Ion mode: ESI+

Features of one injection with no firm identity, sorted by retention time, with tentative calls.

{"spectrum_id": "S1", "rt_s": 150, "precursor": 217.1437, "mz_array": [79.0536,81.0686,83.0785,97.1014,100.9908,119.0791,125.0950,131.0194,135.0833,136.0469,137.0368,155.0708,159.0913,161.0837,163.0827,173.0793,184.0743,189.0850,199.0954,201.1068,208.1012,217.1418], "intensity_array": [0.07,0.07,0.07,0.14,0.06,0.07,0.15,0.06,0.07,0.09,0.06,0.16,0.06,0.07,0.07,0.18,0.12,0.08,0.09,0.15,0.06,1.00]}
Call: By mass alone: 159.0913 C10H11N2+, 97.1014 C7H13+.

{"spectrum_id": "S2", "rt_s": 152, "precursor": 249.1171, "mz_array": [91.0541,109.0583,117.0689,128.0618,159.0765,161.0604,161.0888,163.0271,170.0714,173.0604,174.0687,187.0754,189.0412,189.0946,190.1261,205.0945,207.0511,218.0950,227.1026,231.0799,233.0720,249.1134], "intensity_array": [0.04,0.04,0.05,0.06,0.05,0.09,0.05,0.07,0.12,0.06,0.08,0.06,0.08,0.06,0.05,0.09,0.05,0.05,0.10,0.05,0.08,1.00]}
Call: Mass differences fit C2H4O2 to 189.0946.

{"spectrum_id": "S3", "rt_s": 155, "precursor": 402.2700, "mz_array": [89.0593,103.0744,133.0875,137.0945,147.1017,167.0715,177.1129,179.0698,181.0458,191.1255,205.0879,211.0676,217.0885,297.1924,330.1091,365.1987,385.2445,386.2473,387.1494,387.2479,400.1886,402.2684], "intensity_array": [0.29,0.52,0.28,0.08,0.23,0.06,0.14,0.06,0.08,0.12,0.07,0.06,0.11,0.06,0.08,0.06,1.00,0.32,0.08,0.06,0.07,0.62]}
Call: Ion formula probably C17H40NO9+. This ion alone may not settle the call.

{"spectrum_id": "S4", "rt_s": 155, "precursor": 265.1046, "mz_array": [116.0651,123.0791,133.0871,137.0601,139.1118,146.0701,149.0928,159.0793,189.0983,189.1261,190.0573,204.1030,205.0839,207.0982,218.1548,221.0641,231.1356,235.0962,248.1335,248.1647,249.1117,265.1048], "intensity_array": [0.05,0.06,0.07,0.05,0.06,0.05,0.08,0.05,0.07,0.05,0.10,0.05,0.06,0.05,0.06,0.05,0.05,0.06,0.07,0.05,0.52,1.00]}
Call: Ion formula probably C12H18NaO5+. A better scan would help confirm this.

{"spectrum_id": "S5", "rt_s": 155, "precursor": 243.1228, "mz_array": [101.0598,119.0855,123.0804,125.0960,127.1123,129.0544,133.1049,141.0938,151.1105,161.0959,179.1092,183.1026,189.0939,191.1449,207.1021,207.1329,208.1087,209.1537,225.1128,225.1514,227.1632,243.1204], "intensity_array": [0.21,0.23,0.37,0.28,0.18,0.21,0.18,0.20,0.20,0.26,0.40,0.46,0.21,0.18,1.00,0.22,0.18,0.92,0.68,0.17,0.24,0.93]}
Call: Mass differences fit H2O to 225.1128, 2 H2O to 207.1021, C2H4O2 to 183.1026. By mass alone: 129.0544 C6H9O3+, 125.0960 C8H13O+, 123.0804 C8H11O+, 119.0855 C9H11+, 101.0598 C5H9O2+.

{"spectrum_id": "S6", "rt_s": 155, "precursor": 219.1012, "mz_array": [116.0605,128.0631,129.0692,131.0857,141.0699,142.0769,144.0548,146.0725,157.0646,158.0733,159.0802,161.0972,170.0701,173.0598,174.0662,175.0676,186.0690,189.0916,190.0951,199.0840,201.0915,219.1019], "intensity_array": [0.04,0.04,0.08,0.14,0.05,0.05,0.04,0.06,0.11,0.21,0.16,0.05,0.06,0.07,0.21,0.06,0.04,0.38,0.04,0.06,0.17,1.00], "annotation": ["","","C10H9+ (C3H6O3 lost)","C10H11+ (C3H4O3 lost)","C11H9+ (C2H6O3 lost)","C11H10+•","","C10H10O+•","C11H9O+ (C2H6O2 lost)","C11H10O+•","C11H11O+ (C2H4O2 lost)","","","C11H9O2+ (C2H6O lost)","","","","C12H13O2+ (CH2O lost)","","","C13H13O2+ (H2O lost)","C13H15O3+ (precursor)"]}
Call: C13H15O3+; most likely C13H14O3 as [M+H]+. No structure assigned.

{"spectrum_id": "S7", "rt_s": 156, "precursor": 520.3327, "mz_array": [87.0430,89.0595,133.0859,134.0874,177.1121,219.1003,221.1379,265.1638,309.1907,353.2157,415.2548,459.2747,503.3066,504.3091,505.3117,520.3320], "intensity_array": [0.03,0.32,0.32,0.03,0.20,0.10,0.08,0.05,0.02,0.03,0.03,0.04,1.00,0.23,0.05,0.84], "annotation": ["","C4H9O2+ from *CCOCCO","C6H13O3+ from *CCOCCOCCO","","C8H17O4+ from *CCOCCOCCOCCO","C13H15O3+","C10H21O5+ from *CCOCCOCCOCCOCCO","C12H25O6+ from *CCOCCOCCOCCOCCOCCO","","","","","C22H47O12+ (NH3 lost)","","","C22H50NO12+ (precursor)"]}
Call: Likely undecaethylene glycol, OCCOCCOCCOCCOCCOCCOCCOCCOCCOCCOCCO (C22H46O12, [M+NH4]+). Class: Organooxygen compounds.
Chance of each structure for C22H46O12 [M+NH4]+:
- undecaethylene glycol, OCCOCCOCCOCCOCCOCCOCCOCCOCCOCCOCCO: 0.86
- other: 0.14

{"spectrum_id": "S8", "rt_s": 157, "precursor": 594.3700, "mz_array": [89.0601,101.0614,133.0863,177.1098,181.0509,184.0756,233.1337,291.1183,307.1513,308.1570,311.1498,323.1439,335.1490,337.1269,339.1777,351.1780,353.1599,504.2054,577.3422,578.3438,579.3503,594.3698], "intensity_array": [0.23,0.06,0.35,0.10,0.08,0.05,0.08,0.07,0.06,0.09,0.07,0.13,0.06,0.05,0.05,0.07,0.07,0.05,1.00,0.20,0.13,0.96], "annotation": ["C4H9O2+","","C6H13O3+","","","C12H10NO+","","","","","","","","","","","","","C25H53O14+ (NH3 lost)","","","C25H56NO14+ (precursor)"]}
Call: C25H56NO14+; most likely C25H52O14 as [M+NH4]+. No structure assigned. A better scan would help confirm this.

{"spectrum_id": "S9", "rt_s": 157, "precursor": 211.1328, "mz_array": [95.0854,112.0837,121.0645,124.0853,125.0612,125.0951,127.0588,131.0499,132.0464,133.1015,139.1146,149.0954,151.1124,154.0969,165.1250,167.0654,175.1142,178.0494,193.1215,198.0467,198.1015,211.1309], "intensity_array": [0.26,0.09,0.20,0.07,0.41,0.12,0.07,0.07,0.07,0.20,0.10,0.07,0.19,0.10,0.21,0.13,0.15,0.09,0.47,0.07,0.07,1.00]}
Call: Mass differences fit H2O to 193.1215, C2H4O2 to 151.1124. By mass alone: 154.0969 C7H12N3O+, 149.0954 C10H13O+, 133.1015 C10H13+, 121.0645 C8H9O+, 95.0854 C7H11+.

{"spectrum_id": "S10", "rt_s": 158, "precursor": 552.3130, "mz_array": [86.0972,110.0705,123.0422,143.1123,151.0404,156.0769,181.0509,256.1656,265.1418,269.1409,269.1613,284.1611,291.1243,293.1349,307.1512,308.1627,309.1659,311.1394,323.1427,325.1790,550.2260,552.3126], "intensity_array": [0.12,0.05,0.04,0.04,0.04,0.45,0.06,0.12,0.11,0.05,0.12,0.07,0.04,0.05,0.15,0.04,0.05,0.04,0.06,0.04,0.04,1.00], "annotation": ["C5H12N+","C5H8N3+","","","","C6H10N3O2+","","C12H22N3O3+","C13H19N3O3+•","C17H19NO2+•","C12H21N4O3+","","C17H15N4O+","","C13H19N6O3+","","","","","","","C25H42N7O7+ (precursor)"]}
Call: Ion formula probably C25H42N7O7+. A better scan would help confirm this.

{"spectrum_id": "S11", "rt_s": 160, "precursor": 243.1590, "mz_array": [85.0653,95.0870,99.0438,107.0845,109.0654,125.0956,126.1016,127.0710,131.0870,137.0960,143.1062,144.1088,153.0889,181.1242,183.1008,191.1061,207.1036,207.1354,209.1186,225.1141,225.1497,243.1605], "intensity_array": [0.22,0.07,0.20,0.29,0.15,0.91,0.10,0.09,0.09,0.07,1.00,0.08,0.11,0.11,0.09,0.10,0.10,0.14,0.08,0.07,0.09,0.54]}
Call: Formula candidates: C13H23O4+ (38% of fragment height). If right, neutral C13H22O4, [M+H]+. Assuming C13H23O4+: peaks explained: 191.1061 C12H15O2+, 183.1008 C10H15O3+, 143.1062 C8H15O2+, 137.0960 C9H13O+, 125.0956 C8H13O+, 109.0654 C7H9O+, 107.0845 C8H11+, 99.0438 C5H7O2+, 85.0653 C5H9O+.

{"spectrum_id": "S12", "rt_s": 161, "precursor": 329.2184, "mz_array": [109.1009,112.0864,115.0869,116.0718,125.0966,137.0960,155.1056,156.1097,158.0938,175.1195,208.1657,211.0754,237.0890,270.1708,293.1179,293.1757,294.1822,309.2022,311.1268,311.2091,327.1994,329.2187], "intensity_array": [0.03,0.02,0.02,0.02,0.02,0.02,0.15,0.02,0.05,0.09,0.01,0.03,0.01,0.03,0.01,0.01,0.01,0.01,0.04,0.02,0.01,1.00], "annotation": ["C8H13+","C5H10N3+","C5H11N2O+","","C8H13O+","C9H13O+","C9H15O2+","","","C6H15N4O2+","C8H22N3O3+","","","","","","","","","","","C15H29N4O4+ (precursor)"]}
Call: C15H29N4O4+; most likely C15H28N4O4 as [M+H]+. No structure assigned.

{"spectrum_id": "S13", "rt_s": 161, "precursor": 638.3960, "mz_array": [89.0600,101.0593,131.0691,133.0862,137.0594,145.0857,163.0750,167.0725,177.1129,307.1535,317.1355,323.1462,337.1375,341.1862,351.1797,353.1910,381.1910,621.3678,622.3690,623.3771,635.2938,638.3958], "intensity_array": [0.21,0.06,0.06,0.30,0.06,0.07,0.10,0.06,0.20,0.16,0.10,0.07,0.06,0.06,0.09,0.07,0.08,0.57,0.31,0.06,0.07,1.00], "annotation": ["C4H9O2+","C5H9O2+","","C6H13O3+","C8H9O2+","C7H13O3+","C10H11O2+","C12H9N+•","","C17H23O5+","","","","","","","","C27H57O15+ (NH3 lost)","","","","C27H60NO15+ (precursor)"]}
Call: C27H60NO15+; most likely C27H56O15 as [M+NH4]+. No structure assigned. A better scan would help confirm this.

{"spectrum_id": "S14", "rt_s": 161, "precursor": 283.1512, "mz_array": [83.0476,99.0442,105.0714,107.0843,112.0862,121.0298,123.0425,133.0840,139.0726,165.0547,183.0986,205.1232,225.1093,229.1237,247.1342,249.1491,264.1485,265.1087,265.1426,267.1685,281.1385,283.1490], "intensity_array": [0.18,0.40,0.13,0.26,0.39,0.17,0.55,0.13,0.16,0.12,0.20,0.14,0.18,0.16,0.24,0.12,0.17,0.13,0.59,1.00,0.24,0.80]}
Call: By mass alone: 99.0442 C5H7O2+.

{"spectrum_id": "S15", "rt_s": 162, "precursor": 379.1388, "mz_array": [133.0643,147.0465,148.0481,161.0588,162.0689,167.0708,169.0498,179.0692,181.0493,181.0871,182.0529,198.0645,207.0648,208.0749,241.0867,301.1112,319.1252,333.1336,334.1310,361.1250,377.1601,377.2139], "intensity_array": [0.05,0.07,0.08,0.08,0.12,0.09,0.08,0.23,0.67,0.07,0.09,0.06,1.00,0.09,0.05,0.07,0.05,0.21,0.05,0.11,0.06,0.58], "annotation": ["C9H9O+","","","C10H9O2+","","C9H11O3+","C8H9O4+","C10H11O3+","C9H9O4+","","","","C11H11O4+","","","","","C18H21O6+ (CH2O2 lost)","","","",""]}
Call: C19H23O8+; most likely C19H22O8 as [M+H]+. No structure assigned. A better scan would help confirm this.

{"spectrum_id": "S16", "rt_s": 163, "precursor": 547.3323, "mz_array": [87.0432,89.0597,90.0631,103.0389,131.0691,133.0855,134.0904,151.0394,177.1126,178.1154,221.1380,265.1636,266.1377,267.1575,283.1705,305.1367,307.1545,309.1901,353.2132,415.2535,503.3063,547.3318], "intensity_array": [0.09,0.69,0.03,0.05,0.06,0.99,0.05,0.03,0.54,0.04,0.20,0.12,0.05,0.12,0.03,0.05,0.06,0.09,0.04,0.05,0.08,1.00], "annotation": ["C4H7O2+","C4H9O2+","","C4H7O3+","","C6H13O3+","","","C8H17O4+","","C10H21O5+","C12H25O6+","","","","","","C14H29O7+","","C18H39O10+","C22H47O12+ (C2H4O lost)","C24H51O13+ (precursor)"]}
Call: Tentatively dodecaethylene glycol, OCCOCCOCCOCCOCCOCCOCCOCCOCCOCCOCCOCCO (C24H50O13, [M+H]+). Class: Organooxygen compounds.
Chance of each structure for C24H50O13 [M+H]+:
- dodecaethylene glycol, OCCOCCOCCOCCOCCOCCOCCOCCOCCOCCOCCOCCO: 0.70
- other: 0.30

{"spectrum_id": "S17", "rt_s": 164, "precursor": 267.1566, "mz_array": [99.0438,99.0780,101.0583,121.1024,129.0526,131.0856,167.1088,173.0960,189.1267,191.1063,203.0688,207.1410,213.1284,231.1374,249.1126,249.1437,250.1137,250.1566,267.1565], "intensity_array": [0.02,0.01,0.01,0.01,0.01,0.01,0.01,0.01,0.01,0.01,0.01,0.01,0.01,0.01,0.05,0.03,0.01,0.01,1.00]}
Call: Ion formula probably C13H24NaO4+. A better scan would help confirm this.

{"spectrum_id": "S18", "rt_s": 164, "precursor": 227.1641, "mz_array": [99.0433,99.0797,109.1009,110.1034,121.1001,123.0800,125.0955,127.0747,127.1113,128.1171,133.0997,137.0959,139.1107,149.1320,151.1110,167.1415,169.1232,173.1307,191.1425,209.1539,210.1548,227.1636], "intensity_array": [0.10,0.07,0.35,0.07,0.07,0.20,0.08,0.12,0.56,0.06,0.08,0.07,0.08,0.13,0.44,0.09,0.20,0.10,0.31,1.00,0.10,0.28], "annotation": ["C5H7O2+","C6H11O+","C8H13+","","C9H13+","C8H11O+","C8H13O+","C7H11O2+","C8H15O+","","","C9H13O+ (C4H10O2 lost)","C9H15O+ (C4H8O2 lost)","C11H17+ (C2H6O3 lost)","C10H15O+ (C3H8O2 lost)","","","","C13H19O+ (2 H2O lost)","C13H21O2+ (H2O lost)","","C13H23O3+ (precursor)"]}
Call: C13H23O3+; most likely C13H22O3 as [M+H]+. No structure assigned.
Chance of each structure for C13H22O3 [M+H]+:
- 6,6-dimethyl-2,5,10-undecanetrione, CC(=O)CCCC(C)(C)C(=O)CCC(C)=O: 0.19
- other: 0.81

{"spectrum_id": "S19", "rt_s": 165, "precursor": 217.1549, "mz_array": [85.0391,86.0367,87.0556,99.0838,100.0428,103.0510,107.0845,114.1289,117.0649,124.1124,125.0933,129.0688,131.0857,139.1145,142.1229,157.1234,168.0970,181.1262,183.1389,185.1292,189.0955,217.1542], "intensity_array": [0.08,0.02,0.10,0.03,0.03,0.04,0.02,0.05,0.02,0.03,0.03,0.02,0.02,0.02,0.26,0.12,0.03,0.02,0.07,0.05,0.02,1.00], "annotation": ["C3H5N2O+","","C3H7N2O+","","","C3H7N2O2+","C8H11+","","C4H9N2O2+","C8H14N+ (C2H7NO3 lost)","","","","","C8H16NO+ (C2H5NO2 lost)","","","","","C9H17N2O2+ (CH4O lost)","","C10H21N2O3+ (precursor)"]}
Call: Ion formula probably C10H21N2O3+. A better scan would help confirm this.

{"spectrum_id": "S20", "rt_s": 166, "precursor": 209.1533, "mz_array": [85.0645,95.0870,97.0659,99.0435,109.1048,119.0846,123.0799,127.0389,127.0705,127.1112,133.1088,137.0949,151.1102,152.1142,153.0900,165.0878,167.1432,173.1308,191.1423,193.1437,196.0712,209.1533], "intensity_array": [0.04,0.04,0.04,0.08,0.05,0.04,0.31,0.04,0.04,0.08,0.07,0.04,0.35,0.05,0.08,0.04,0.17,0.05,0.12,0.04,0.05,1.00], "annotation": ["C5H9O+","","","C5H7O2+","","C9H11+ (C4H10O2 lost)","C8H11O+ (C5H10O lost)","","","C8H15O+ (C5H6O lost)","","C9H13O+ (C4H8O lost)","","","C9H13O2+ (C4H8 lost)","","C11H19O+ (C2H2O lost)","","C13H19O+ (H2O lost)","","","C13H21O2+ (precursor)"]}
Call: Ion formula probably C13H21O2+.
Chance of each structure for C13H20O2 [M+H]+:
- CC(=O)C=CC12OC1(C)CCCC2(C)C: 0.33
- 2,4,4-Trimethyl-3-(3-oxobutyl)cyclohex-2-enone, CC(=O)CCC1=C(C)C(=O)CCC1(C)C: 0.08
- Nectriatone C, CC(=O)C=CC1(C)C(C)CCC(=O)C1C: 0.04
- CC1C(=O)CC2(C)C(C)C(=O)CCC12C: 0.04
- other: 0.51

{"spectrum_id": "S21", "rt_s": 169, "precursor": 608.3849, "mz_array": [87.0453,89.0597,103.0390,133.0855,134.0924,175.0974,177.1122,219.1256,221.1384,265.1651,267.1559,307.1497,309.1667,321.1308,325.1944,326.2065,367.2073,371.2188,591.3586,592.3600,605.3365,608.3845], "intensity_array": [0.05,0.29,0.05,0.37,0.04,0.03,0.18,0.03,0.04,0.03,0.07,0.04,0.03,0.03,0.04,0.03,0.03,0.03,0.67,0.12,0.05,1.00], "annotation": ["","C4H9O2+ from *CCOCCO","C4H7O3+","C6H13O3+ from *CCOCCOCCO","","","C8H17O4+ from *CCOCCOCCOCCO","","C10H21O5+ from *CCOCCOCCOCCOCCO","C12H25O6+ from *CCOCCOCCOCCOCCOCCO","","","","","C25H25+","","","","C26H55O14+ (NH3 lost)","","","C26H58NO14+ (precursor)"]}
Call: Likely HO-PEG13-OH, OCCOCCOCCOCCOCCOCCOCCOCCOCCOCCOCCOCCOCCO (C26H54O14, [M+NH4]+). Class: Organooxygen compounds.
Chance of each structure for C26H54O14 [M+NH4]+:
- HO-PEG13-OH, OCCOCCOCCOCCOCCOCCOCCOCCOCCOCCOCCOCCOCCO: 0.82
- other: 0.18

{"spectrum_id": "S22", "rt_s": 169, "precursor": 591.3582, "mz_array": [89.0597,103.0401,131.0696,133.0849,175.0933,177.1115,219.1263,221.1379,235.0944,265.1629,267.1570,293.1348,307.1489,309.1713,309.1849,325.2002,349.1628,353.2146,367.2050,391.1956,503.3021,591.3578], "intensity_array": [0.44,0.07,0.06,0.51,0.04,0.41,0.04,0.22,0.04,0.15,0.07,0.04,0.09,0.11,0.11,0.12,0.06,0.08,0.04,0.04,0.04,1.00], "annotation": ["C4H9O2+ from *CCOCCO","","C6H11O3+","C6H13O3+ from *CCOCCOCCO","","C8H17O4+ from *CCOCCOCCOCCO","","C10H21O5+ from *CCOCCOCCOCCOCCO","","","","","","","C21H25O2+","C18H29O5+","","","","","","C26H55O14+ (precursor)"]}
Call: Likely HO-PEG13-OH, OCCOCCOCCOCCOCCOCCOCCOCCOCCOCCOCCOCCOCCO (C26H54O14, [M+H]+). Class: Organooxygen compounds.
Chance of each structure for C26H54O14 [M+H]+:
- HO-PEG13-OH, OCCOCCOCCOCCOCCOCCOCCOCCOCCOCCOCCOCCOCCO: 0.83
- other: 0.17
